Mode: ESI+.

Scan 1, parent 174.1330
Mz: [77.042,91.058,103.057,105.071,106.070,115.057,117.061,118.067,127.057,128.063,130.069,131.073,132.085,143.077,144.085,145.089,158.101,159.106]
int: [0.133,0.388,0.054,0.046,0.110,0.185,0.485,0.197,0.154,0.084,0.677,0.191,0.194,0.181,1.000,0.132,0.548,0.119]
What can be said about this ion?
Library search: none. Ranked ion formulas (unconfirmed): C9H20NS+ 0.47. Neutral losses: C3H6 to 132.085, C5H8 to 106.070. Retention 728 s.

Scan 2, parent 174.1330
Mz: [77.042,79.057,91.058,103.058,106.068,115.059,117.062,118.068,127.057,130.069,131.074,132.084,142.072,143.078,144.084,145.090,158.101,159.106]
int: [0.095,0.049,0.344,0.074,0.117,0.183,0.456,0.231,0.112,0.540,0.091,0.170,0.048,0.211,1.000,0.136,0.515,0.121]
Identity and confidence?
Ion formula probably C9H20NS+. The call may need more than this one scan. (p = 0.73). Retention 727 s.
Peak formulas, by exact mass: 158.101 = C8H16NS+; 144.084 = C7H14NS+; 130.069 = C6H12NS+; 115.059 = C6H11S+; 103.058 = C5H11S+; 91.058 = C4H11S+; 77.042 = C3H9S+

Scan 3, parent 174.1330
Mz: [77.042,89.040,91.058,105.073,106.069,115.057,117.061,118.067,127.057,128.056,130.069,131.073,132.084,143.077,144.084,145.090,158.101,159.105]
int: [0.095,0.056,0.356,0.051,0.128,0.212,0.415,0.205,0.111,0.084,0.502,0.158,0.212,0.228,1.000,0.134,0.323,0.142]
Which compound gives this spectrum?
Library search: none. Formula: undetermined. Neutral losses: C3H6 to 132.084, C5H8 to 106.069. Retention 718 s.

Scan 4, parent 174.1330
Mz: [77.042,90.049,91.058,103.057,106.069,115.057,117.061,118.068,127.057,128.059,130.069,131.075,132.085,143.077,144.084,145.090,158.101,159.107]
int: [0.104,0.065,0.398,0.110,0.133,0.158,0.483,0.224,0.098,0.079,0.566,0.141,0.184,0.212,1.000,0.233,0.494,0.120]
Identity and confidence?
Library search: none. Formula: undetermined. Neutral losses: C3H6 to 132.085, C5H8 to 106.069. Retention 725 s.

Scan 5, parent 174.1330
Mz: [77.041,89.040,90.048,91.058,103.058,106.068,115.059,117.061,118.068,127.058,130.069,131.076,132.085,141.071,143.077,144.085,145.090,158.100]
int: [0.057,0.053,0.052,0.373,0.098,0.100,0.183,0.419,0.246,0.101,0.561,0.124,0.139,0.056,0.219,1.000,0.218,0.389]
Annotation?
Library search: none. Formula: undetermined. Neutral losses: C3H6 to 132.085, C3H9N to 115.059. Retention 719 s.

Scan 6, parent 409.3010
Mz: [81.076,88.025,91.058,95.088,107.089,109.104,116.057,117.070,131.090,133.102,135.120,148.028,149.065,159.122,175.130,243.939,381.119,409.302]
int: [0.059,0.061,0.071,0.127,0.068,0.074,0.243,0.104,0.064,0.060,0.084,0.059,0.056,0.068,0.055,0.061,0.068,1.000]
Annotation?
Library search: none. Formula: undetermined. By mass alone: 133.102 C10H13+, 117.070 C9H9+. Retention 710 s.

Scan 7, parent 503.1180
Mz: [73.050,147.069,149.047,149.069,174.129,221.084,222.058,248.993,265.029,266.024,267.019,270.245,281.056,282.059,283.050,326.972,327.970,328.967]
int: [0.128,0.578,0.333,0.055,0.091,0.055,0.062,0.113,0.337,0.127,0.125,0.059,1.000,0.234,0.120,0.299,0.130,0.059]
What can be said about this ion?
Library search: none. Formula: undetermined. By mass alone: 174.129 C12H16N+, 149.047 C6H5N4O+. Retention 721 s.

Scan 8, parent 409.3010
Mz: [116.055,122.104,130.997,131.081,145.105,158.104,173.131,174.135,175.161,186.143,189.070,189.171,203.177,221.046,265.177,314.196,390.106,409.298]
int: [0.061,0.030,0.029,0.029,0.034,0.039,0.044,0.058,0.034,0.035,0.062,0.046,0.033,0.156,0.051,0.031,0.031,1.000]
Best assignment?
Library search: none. Formula: undetermined. Retention 708 s.

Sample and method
Organism or sample type: Bacillus velezensis
Acquired on: Xevo G2 Q-Tof
Preparation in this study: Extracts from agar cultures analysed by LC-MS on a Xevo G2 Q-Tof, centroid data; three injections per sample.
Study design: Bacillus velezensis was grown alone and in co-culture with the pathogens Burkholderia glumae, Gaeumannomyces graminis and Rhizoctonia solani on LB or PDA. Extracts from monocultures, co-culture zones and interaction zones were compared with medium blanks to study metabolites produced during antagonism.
Treatment: monoculture (no co-culture partner)
Medium: PDA
Dataset: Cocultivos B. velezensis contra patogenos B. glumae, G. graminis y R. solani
